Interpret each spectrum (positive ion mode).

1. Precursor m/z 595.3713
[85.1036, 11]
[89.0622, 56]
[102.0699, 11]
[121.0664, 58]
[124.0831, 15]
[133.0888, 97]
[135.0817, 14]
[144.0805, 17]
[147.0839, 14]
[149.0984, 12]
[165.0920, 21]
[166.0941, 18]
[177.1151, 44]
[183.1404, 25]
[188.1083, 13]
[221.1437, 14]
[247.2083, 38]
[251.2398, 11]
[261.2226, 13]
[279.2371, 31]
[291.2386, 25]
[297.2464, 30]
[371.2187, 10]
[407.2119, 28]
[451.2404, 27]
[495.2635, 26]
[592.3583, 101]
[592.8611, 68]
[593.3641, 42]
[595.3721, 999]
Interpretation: By mass alone: 144.0805 C10H10N+, 135.0817 C9H11O+. Formula: undetermined. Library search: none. RT = 425 s

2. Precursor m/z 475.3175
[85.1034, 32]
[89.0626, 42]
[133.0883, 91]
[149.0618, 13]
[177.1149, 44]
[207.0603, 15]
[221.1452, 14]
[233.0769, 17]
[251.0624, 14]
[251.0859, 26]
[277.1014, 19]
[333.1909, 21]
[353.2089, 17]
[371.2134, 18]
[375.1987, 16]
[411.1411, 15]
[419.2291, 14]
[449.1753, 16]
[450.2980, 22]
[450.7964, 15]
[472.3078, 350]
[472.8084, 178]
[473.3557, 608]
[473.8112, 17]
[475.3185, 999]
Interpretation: Ion formula probably C27H43N2O5+. This spectrum alone may not be enough to confirm it. RT = 431 s

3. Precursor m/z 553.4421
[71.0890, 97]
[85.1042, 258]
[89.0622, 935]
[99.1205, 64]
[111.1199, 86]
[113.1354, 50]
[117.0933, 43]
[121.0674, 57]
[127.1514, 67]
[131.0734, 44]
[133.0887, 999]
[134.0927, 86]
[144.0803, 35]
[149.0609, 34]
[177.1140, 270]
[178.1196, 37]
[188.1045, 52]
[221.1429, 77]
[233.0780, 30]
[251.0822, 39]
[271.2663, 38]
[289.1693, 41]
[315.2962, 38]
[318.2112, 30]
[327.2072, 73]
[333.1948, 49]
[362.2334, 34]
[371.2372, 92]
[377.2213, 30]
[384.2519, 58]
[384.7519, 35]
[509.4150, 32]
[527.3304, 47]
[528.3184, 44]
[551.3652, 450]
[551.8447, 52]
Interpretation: Ion formula probably C28H61N2O8+. Another ion of the same compound would help confirm this. Much of the strong signal is not assigned to this ion. RT = 437 s

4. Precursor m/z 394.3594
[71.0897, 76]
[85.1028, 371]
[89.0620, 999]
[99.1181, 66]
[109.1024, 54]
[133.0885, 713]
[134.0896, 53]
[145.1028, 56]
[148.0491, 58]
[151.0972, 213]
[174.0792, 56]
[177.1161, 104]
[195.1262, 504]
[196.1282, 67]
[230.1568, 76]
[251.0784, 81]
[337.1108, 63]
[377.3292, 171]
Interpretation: By mass alone: 109.1024 C8H13+, 99.1181 C7H15+. Formula: undetermined. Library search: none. RT = 453 s

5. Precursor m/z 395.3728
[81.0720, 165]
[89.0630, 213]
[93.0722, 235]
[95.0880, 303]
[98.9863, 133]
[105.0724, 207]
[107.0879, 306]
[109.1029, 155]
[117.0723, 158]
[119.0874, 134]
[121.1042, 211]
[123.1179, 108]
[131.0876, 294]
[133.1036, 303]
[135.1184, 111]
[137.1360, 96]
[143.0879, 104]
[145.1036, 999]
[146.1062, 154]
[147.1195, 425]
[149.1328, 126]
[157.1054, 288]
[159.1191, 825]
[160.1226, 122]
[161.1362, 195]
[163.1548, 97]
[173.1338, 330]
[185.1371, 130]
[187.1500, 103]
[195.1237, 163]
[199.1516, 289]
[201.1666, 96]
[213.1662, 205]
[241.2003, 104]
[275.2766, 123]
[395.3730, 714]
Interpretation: By mass alone: 173.1338 C13H17+, 163.1548 C6H19N4O+, 149.1328 C11H17+, 123.1179 C9H15+. Formula: undetermined. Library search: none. RT = 467 s

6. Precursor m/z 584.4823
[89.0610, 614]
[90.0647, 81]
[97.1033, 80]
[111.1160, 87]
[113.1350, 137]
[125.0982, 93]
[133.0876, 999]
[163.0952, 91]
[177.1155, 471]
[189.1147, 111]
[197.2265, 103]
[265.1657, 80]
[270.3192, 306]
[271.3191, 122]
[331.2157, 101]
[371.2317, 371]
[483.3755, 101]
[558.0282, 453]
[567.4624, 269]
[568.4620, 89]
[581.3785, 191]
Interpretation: By mass alone: 111.1160 C8H15+, 89.0610 C4H9O2+. Formula: undetermined. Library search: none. RT = 470 s

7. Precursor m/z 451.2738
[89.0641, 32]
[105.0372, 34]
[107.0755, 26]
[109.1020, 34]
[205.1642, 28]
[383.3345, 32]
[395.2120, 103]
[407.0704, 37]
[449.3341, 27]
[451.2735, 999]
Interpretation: Mass differences fit C4H8 to 395.2120. By mass alone: 109.1020 C8H13+. Formula: undetermined. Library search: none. RT = 473 s

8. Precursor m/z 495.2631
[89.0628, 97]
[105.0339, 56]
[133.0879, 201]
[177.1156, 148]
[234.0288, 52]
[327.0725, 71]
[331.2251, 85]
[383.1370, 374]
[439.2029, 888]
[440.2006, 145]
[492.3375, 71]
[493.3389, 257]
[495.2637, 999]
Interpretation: Ion formula probably C30H40O4P+. A better scan would help confirm this. RT = 478 s

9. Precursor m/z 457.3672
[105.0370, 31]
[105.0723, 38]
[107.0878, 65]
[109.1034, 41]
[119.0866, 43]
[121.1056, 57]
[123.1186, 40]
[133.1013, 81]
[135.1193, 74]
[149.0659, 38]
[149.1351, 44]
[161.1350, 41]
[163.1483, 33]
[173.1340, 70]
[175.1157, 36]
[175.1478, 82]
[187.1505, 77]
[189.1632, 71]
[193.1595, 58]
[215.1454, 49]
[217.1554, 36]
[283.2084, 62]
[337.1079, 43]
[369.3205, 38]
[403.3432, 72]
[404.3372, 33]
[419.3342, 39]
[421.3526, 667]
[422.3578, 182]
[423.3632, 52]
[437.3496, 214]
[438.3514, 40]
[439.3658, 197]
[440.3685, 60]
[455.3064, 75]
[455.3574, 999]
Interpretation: By mass alone: 173.1340 C13H17+, 133.1013 C10H13+. Formula: undetermined. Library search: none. RT = 484 s

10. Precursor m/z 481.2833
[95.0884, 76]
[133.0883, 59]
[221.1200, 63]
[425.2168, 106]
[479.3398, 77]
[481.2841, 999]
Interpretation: Ion formula probably C32H37N2O2+. A better scan would help confirm this. RT = 494 s

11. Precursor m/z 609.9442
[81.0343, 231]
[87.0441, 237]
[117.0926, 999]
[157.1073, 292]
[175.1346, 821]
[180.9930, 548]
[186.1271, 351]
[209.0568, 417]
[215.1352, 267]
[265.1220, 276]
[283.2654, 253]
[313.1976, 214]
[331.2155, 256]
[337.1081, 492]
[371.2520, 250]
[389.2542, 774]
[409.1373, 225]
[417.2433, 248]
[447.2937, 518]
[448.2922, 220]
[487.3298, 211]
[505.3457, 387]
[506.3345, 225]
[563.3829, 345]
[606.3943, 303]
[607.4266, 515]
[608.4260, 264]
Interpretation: By mass alone: 87.0441 C4H7O2+, 81.0343 C5H5O+. Formula: undetermined. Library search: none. RT = 503 s

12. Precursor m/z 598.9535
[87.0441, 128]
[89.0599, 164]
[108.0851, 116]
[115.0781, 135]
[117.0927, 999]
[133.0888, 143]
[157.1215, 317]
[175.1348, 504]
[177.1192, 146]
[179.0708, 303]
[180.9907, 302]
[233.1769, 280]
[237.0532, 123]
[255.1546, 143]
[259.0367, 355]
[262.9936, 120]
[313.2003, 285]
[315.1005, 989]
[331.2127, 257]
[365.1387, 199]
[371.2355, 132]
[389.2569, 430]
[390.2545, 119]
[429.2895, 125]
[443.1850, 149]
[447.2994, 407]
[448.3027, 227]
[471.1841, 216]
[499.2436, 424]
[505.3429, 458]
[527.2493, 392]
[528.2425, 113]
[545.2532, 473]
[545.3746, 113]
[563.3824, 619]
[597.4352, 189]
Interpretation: By mass alone: 89.0599 C4H9O2+, 87.0441 C4H7O2+. Formula: undetermined. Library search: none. RT = 503 s

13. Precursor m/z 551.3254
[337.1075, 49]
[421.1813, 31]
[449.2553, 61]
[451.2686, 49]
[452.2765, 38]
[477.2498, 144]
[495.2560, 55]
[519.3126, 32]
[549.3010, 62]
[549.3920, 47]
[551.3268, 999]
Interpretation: Ion formula probably C33H44FN2O4+. A better scan would help confirm this. RT = 507 s

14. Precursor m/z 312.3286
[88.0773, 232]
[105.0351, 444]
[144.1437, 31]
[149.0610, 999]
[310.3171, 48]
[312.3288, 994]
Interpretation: Ion formula probably C20H42NO+. A better scan would help confirm this. Much of the strong signal is not assigned to this ion. RT = 533 s

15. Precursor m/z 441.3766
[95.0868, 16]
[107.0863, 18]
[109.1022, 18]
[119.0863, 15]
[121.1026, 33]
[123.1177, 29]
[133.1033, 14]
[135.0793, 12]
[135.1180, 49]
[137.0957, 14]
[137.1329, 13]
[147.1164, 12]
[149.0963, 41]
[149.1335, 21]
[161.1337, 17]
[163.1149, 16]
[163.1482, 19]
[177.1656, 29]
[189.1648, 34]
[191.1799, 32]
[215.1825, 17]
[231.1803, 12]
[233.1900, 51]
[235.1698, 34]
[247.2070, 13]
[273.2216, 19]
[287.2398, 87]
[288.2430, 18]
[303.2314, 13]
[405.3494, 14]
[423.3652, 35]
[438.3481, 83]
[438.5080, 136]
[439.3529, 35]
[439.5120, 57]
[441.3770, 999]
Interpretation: Mass differences fit H2O to 423.3652. By mass alone: 163.1482 C12H19+, 161.1337 C12H17+, 149.1335 C11H17+, 137.1329 C10H17+, 135.1180 C10H15+, 123.1177 C9H15+, 119.0863 C9H11+, 109.1022 C8H13+, 107.0863 C8H11+, 95.0868 C7H11+. Formula: undetermined. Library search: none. RT = 534 s

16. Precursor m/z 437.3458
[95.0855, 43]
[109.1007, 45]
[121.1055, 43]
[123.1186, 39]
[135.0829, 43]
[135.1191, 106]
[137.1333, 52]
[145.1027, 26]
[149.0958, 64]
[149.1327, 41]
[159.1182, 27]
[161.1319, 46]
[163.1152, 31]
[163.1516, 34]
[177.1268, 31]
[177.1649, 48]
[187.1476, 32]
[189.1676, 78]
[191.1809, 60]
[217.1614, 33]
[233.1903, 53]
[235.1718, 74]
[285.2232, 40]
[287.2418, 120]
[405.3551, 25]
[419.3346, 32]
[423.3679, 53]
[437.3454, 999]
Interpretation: Mass differences fit H2O to 419.3346. By mass alone: 159.1182 C12H15+, 149.1327 C11H17+, 137.1333 C10H17+, 109.1007 C8H13+, 95.0855 C7H11+. Formula: undetermined. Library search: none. RT = 535 s

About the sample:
Organism: Homo sapiens
Acquired on: maXis
Preparation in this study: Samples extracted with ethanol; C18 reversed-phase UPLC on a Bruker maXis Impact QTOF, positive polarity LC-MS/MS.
Material: oral cavity swab
Method: C18 RP-UPLC maXis Impact positive mode
Clinical group: healthy late preterm infant
Repository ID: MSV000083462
